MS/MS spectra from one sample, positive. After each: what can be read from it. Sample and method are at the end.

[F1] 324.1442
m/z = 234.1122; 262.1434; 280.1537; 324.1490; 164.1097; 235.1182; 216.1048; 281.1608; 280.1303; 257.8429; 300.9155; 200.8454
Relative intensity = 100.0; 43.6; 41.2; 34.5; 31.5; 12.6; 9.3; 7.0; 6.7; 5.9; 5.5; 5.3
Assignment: Tentative composition C16H22NO6+. Eluted at 36 s.
Annotated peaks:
- 280.1537 = C15H22NO4+
- 262.1434 = C15H20NO3+
- 234.1122 = C13H16NO3+

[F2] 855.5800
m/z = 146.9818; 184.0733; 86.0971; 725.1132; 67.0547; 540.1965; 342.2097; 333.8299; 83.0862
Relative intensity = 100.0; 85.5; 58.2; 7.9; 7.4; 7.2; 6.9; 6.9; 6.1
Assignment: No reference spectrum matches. No confident formula. Eluted at 421 s.

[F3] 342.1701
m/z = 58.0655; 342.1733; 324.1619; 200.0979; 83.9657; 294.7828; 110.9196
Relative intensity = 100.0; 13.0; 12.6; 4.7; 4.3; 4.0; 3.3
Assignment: Tentative composition C20H24NO4+. Eluted at 127 s.
Annotated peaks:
- 342.1733 = precursor
- 58.0655 = C3H8N+

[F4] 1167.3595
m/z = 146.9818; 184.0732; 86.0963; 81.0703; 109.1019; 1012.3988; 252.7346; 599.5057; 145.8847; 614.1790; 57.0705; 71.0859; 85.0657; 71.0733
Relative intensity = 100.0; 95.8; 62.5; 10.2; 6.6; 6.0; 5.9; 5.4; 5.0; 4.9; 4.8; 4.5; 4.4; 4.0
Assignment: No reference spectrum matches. No confident formula. Eluted at 419 s.

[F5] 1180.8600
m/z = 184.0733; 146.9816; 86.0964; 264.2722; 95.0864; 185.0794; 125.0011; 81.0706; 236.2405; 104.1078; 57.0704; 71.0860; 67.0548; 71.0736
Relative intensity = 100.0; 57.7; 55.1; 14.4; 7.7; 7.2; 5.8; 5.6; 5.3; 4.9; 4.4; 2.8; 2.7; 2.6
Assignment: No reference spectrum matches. No confident formula. Eluted at 316 s.

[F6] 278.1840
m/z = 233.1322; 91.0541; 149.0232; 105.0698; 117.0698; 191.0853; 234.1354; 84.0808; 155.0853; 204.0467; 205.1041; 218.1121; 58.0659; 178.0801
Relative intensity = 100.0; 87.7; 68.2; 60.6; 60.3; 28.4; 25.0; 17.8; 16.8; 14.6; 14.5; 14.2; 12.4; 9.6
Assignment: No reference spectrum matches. No confident formula. Eluted at 367 s.

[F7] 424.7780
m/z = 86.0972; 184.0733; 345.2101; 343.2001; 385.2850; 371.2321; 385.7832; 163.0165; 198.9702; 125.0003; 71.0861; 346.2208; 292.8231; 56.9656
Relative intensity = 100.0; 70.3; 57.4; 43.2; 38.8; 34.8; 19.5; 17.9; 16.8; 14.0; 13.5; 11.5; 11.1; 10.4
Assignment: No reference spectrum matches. No confident formula. Eluted at 300 s.

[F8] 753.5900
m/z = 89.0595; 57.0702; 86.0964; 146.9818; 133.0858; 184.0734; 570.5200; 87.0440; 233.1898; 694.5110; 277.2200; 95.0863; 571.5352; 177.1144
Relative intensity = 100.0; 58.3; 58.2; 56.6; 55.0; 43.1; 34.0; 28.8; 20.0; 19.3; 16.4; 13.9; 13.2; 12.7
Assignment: Likely the lipid SM 36:1;O2 (C41H83N2O6P, [M+Na]+). A better scan would help confirm this. Eluted at 311 s.
Annotated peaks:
- 694.5110 = C38H74NNaO6P+
- 570.5200 = C36H69NNaO2+
- 233.1898 = C16H25O+
- 146.9818 = C2H5NaO4P+
- 95.0863 = C7H11+
- 87.0440 = C4H7O2+
- 86.0964 = C5H12N+
- 57.0702 = C4H9+

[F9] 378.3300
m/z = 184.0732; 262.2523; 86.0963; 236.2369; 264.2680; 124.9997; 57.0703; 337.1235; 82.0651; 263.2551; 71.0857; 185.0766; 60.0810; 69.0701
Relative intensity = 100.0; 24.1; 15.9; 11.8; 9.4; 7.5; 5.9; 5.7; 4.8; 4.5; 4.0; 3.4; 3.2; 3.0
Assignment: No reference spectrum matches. No confident formula. Eluted at 312 s.

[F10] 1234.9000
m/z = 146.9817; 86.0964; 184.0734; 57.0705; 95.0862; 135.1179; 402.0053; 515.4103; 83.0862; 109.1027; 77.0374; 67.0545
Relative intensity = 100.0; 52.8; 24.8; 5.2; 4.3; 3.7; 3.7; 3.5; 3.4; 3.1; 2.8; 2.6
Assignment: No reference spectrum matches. No confident formula. Eluted at 373 s.

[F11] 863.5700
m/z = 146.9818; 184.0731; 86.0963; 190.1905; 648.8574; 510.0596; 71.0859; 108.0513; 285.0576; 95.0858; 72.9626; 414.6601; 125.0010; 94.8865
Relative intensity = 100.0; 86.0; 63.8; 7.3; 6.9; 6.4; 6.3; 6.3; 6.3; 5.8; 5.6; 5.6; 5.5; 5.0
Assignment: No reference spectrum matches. No confident formula. Eluted at 391 s.

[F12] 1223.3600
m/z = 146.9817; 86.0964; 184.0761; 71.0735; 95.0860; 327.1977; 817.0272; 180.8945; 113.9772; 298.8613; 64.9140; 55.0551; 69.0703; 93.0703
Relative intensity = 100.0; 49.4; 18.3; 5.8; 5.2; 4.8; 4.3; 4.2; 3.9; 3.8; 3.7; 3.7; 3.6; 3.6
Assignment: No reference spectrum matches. No confident formula. Eluted at 396 s.

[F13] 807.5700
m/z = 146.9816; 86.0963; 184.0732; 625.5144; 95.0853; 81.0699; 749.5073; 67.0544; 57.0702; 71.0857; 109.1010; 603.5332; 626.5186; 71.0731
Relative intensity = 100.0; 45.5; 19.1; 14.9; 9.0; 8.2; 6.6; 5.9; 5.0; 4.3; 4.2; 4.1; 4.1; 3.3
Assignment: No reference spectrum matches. No confident formula. Eluted at 355 s.

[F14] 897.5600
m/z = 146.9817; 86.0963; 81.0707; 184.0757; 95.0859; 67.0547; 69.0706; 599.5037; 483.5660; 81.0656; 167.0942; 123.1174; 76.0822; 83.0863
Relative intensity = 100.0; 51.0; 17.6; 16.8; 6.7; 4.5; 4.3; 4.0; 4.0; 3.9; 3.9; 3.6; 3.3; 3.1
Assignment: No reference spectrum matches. No confident formula. Eluted at 425 s.

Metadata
Acquired on: Q Exactive
Preparation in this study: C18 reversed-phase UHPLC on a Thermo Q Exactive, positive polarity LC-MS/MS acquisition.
Run type: standard
Method: C18 RP-UHPLC, positive mode, Q Exactive
Study: ONR HumanStudy
MassIVE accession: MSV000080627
